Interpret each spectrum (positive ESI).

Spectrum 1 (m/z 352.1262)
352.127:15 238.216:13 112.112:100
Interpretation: Tentative formulas, best first: C22H20ClFN+ (72% of fragment height); C12H23N3O7P+ (72% of fragment height). Small ions: 112.112 C7H14N+. Eluted at 4.4 min.

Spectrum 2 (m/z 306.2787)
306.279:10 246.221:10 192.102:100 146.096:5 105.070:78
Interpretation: Best ion formula, uncertain: C20H36NO+. Eluted at 4.1 min.

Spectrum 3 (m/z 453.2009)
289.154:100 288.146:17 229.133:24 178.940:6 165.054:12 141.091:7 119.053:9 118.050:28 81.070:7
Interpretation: Tentative formulas, best first: C25H29N2O6+ (77% of fragment height). Top candidate: [M+H]+ of C25H28N2O6. If C25H29N2O6+: fragment formulas: 289.154 C16H21N2O3+, 229.133 C14H17N2O+, 165.054 C9H9O3+, 141.091 C8H13O2+, 118.050 C4H8NO3+, 81.070 C6H9+. Eluted at 4.4 min.

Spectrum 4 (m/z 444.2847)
444.285:79[precursor] 327.206:100[C20H27N2O2+] 301.227:6[C19H29N2O+] 285.196:6[C18H25N2O+] 201.138:6[C13H17N2+] 121.076:8[C7H9N2+] 107.060:79[C6H7N2+] 81.045:6[C4H5N2+] 80.049:4[C5H6N+]
Interpretation: Best ion formula, uncertain: C25H38N3O4+. Eluted at 4.6 min.

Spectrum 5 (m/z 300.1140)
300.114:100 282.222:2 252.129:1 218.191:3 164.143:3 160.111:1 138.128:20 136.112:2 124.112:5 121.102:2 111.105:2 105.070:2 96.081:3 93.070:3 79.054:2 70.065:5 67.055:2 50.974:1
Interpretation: Small ions: 136.112 C9H14N+, 105.070 C8H9+, 96.081 C6H10N+, 93.070 C7H9+, 79.054 C6H7+, 70.065 C4H8N+, 67.055 C5H7+. Eluted at 4.3 min.

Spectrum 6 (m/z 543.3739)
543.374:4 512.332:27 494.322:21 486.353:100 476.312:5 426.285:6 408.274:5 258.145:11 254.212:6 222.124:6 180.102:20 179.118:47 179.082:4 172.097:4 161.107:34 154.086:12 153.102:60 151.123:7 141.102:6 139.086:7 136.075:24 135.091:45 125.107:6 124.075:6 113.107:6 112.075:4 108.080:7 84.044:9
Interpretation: Tentative formulas, best first: C27H51N4O7+ (100% of fragment height). Precursor loses CH5N to 512.332. Small ions: 161.107 C10H13N2+, 154.086 C8H12NO2+, 153.102 C8H13N2O+, 151.123 C9H15N2+, 141.102 C7H13N2O+, 139.086 C7H11N2O+, 136.075 C8H10NO+, 135.091 C8H11N2+, 125.107 C7H13N2+, 124.075 C7H10NO+, 113.107 C6H13N2+, 108.080 C7H10N+, 84.044 C4H6NO+. Eluted at 4.4 min.

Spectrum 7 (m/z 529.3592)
529.358:9[precursor] 498.318:23 480.305:46[C25H42N3O6+ (CH7NO lost)] 472.338:80[C24H46N3O6+ (C2H3NO lost)] 462.294:27[C25H40N3O5+ (CH9NO2 lost)] 444.285:7[C25H38N3O4+ (CH11NO3 lost)] 302.725:6 249.184:10[C16H25O2+] 232.130:26[C9H18N3O4+] 226.133:5[C14H16N3+] 214.119:13[C9H16N3O3+] 196.107:13[C9H14N3O2+] 179.081:7[C9H11N2O2+] 178.097:5[C9H12N3O+] 154.086:9[C8H12NO2+] 153.102:100[C8H13N2O+] 136.075:20[C8H10NO+] 135.091:85[C8H11N2+] 130.086:6[C6H12NO2+] 129.004:6 125.107:10[C7H13N2+] 124.075:10[C7H10NO+] 113.071:17[C5H9N2O+] 112.075:9[C6H10NO+] 108.081:8[C7H10N+] 87.092:6[C4H11N2+] 86.097:9[C5H12N+] 84.044:14[C4H6NO+]
Interpretation: Best ion formula, uncertain: C26H49N4O7+. Eluted at 4.3 min.

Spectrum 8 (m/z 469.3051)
469.306:100[precursor] 404.756:6 368.244:7[C23H32N2O2+•] 357.301:6[C24H39NO+•] 339.679:7 303.205:12[C18H27N2O2+] 286.049:7 261.196:7[C16H25N2O+] 194.118:11[C11H16NO2+] 154.950:6 149.096:7[C10H13O+] 132.079:6 123.080:10[C8H11O+] 115.872:6 109.071:8 109.065:51[C7H9O+] 108.027:6 107.049:6[C7H7O+] 94.977:6 91.055:6[C7H7+] 86.096:15[C5H12N+] 77.065:8 70.065:11[C4H8N+] 58.065:13[C3H8N+] 56.903:5
Interpretation: Best ion formula, uncertain: C28H41N2O4+. Eluted at 4.2 min.

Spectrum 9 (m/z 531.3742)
531.376:16[precursor] 500.332:16[C25H46N3O7+ (CH5N lost)] 474.353:84[C24H48N3O6+ (C2H3NO lost)] 468.307:27[C24H42N3O6+ (C2H9NO lost)] 450.296:17[C24H40N3O5+ (C2H11NO2 lost)] 432.283:8[C24H38N3O4+ (C2H13NO3 lost)] 421.307:7 393.310:4[C23H41N2O3+] 254.211:6[C15H28NO2+] 232.129:12[C9H18N3O4+] 214.118:6[C9H16N3O3+] 196.108:13[C9H14N3O2+] 179.081:7[C9H11N2O2+] 155.070:4[C8H11O3+] 154.086:12[C8H12NO2+] 153.102:100[C8H13N2O+] 151.087:5[C8H11N2O+] 136.075:25[C8H10NO+] 135.091:93[C8H11N2+] 125.107:12[C7H13N2+] 124.075:5[C7H10NO+] 113.071:14[C5H9N2O+] 112.075:6[C6H10NO+] 108.081:9[C7H10N+] 87.092:5[C4H11N2+] 84.044:10[C4H6NO+]
Interpretation: Best ion formula, uncertain: C26H51N4O7+. Eluted at 4.8 min.

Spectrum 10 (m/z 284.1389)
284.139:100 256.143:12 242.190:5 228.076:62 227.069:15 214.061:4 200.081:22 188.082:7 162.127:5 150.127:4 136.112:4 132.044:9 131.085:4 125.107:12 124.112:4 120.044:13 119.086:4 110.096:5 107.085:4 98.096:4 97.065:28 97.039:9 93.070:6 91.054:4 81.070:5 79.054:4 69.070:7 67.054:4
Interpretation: Tentative formulas, best first: C16H18N3O2+ (96% of fragment height). Top candidate: [M+H]+ of C16H17N3O2. If C16H18N3O2+: main product ions: 256.143 C15H18N3O+, 228.076 C12H10N3O2+, 214.061 C11H8N3O2+, 200.081 C11H10N3O+, 188.082 C10H10N3O+, 136.112 C9H14N+, 132.044 C8H6NO+, 131.085 C10H11+, 125.107 C7H13N2+, 124.112 C8H14N+, 120.044 C7H6NO+, 119.086 C9H11+, 110.096 C7H12N+, 107.085 C8H11+, 98.096 C6H12N+, 97.065 C6H9O+, 97.039 C4H5N2O+, 93.070 C7H9+, 91.054 C7H7+, 81.070 C6H9+, 79.054 C6H7+, 69.070 C5H9+, 67.054 C5H7+. Precursor loses CO to 256.143, C4H8 to 228.076. Eluted at 4.7 min.

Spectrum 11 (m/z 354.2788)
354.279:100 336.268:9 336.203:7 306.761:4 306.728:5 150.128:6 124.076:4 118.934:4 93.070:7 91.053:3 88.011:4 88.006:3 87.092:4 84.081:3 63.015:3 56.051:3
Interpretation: Best ion formula, uncertain: C24H36NO+. Eluted at 4.1 min.

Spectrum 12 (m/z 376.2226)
359.274:14 359.220:18[C20H29N3O3+•] 333.236:32 171.096:51 170.092:77[C7H12N3O2+] 166.131:63 165.127:61[C11H17O+] 154.069:14 153.066:35[C7H9N2O2+] 127.106:17 126.102:38[C6H12N3+] 110.079:46 109.076:100[C6H9N2+] 105.070:12[C8H9+] 96.068:11 95.085:14[C7H11+] 93.070:13[C7H9+] 91.054:15[C7H7+] 86.096:14[C5H12N+] 71.049:14[C4H7O+] 70.065:15[C4H8N+] 67.054:12[C5H7+] 57.992:11[CNO2+]
Interpretation: Ion C20H30N3O4+, likely [M+H]+ of C20H29N3O4; structure open. This scan alone may not settle the call. Eluted at 4.3 min.
Possible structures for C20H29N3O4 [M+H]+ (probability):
  CCCCCc1cc(C)c(CCC(=O)NC(Cc2cncn2C)C(=O)O)o1 (in silico) (0.10)
  CCCCc1oc(CCC(=O)NC(Cc2cncn2C)C(=O)O)c(C)c1C (in silico) (0.04)
  other (0.86)

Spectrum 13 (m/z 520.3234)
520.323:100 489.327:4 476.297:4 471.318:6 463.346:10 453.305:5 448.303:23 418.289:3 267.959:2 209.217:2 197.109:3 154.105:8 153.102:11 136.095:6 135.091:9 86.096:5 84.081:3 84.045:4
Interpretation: Small ions: 153.102 C8H13N2O+, 135.091 C8H11N2+, 86.096 C5H12N+, 84.081 C5H10N+, 84.045 C4H6NO+. Eluted at 4.2 min.

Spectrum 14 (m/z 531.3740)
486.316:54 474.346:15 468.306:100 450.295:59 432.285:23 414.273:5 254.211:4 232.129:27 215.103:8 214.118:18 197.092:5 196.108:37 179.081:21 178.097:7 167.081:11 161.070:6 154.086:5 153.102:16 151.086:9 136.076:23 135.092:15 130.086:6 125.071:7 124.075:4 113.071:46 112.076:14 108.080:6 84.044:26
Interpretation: Tentative formulas, best first: C26H51N4O7+ (96% of fragment height). Precursor loses C2H7N to 486.316. Small ions: 167.081 C8H11N2O2+, 154.086 C8H12NO2+, 153.102 C8H13N2O+, 136.076 C8H10NO+, 135.092 C8H11N2+, 130.086 C6H12NO2+, 125.071 C6H9N2O+, 113.071 C5H9N2O+, 112.076 C6H10NO+, 108.080 C7H10N+, 84.044 C4H6NO+. Eluted at 4.3 min.

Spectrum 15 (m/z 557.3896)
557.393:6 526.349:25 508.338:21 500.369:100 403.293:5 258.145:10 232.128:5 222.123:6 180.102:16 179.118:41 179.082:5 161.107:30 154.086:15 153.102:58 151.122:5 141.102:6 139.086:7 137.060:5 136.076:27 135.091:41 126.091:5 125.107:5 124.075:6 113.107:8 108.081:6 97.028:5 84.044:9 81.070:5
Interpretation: Tentative formulas, best first: C28H53N4O7+ (100% of fragment height). Small ions: 161.107 C10H13N2+, 154.086 C8H12NO2+, 153.102 C8H13N2O+, 151.122 C9H15N2+, 141.102 C7H13N2O+, 139.086 C7H11N2O+, 137.060 C8H9O2+, 136.076 C8H10NO+, 135.091 C8H11N2+, 125.107 C7H13N2+, 124.075 C7H10NO+, 113.107 C6H13N2+, 108.081 C7H10N+, 84.044 C4H6NO+, 81.070 C6H9+. Eluted at 4.6 min.

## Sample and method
Source given for the study: environmental samples
Acquired on: Q Exactive
Method: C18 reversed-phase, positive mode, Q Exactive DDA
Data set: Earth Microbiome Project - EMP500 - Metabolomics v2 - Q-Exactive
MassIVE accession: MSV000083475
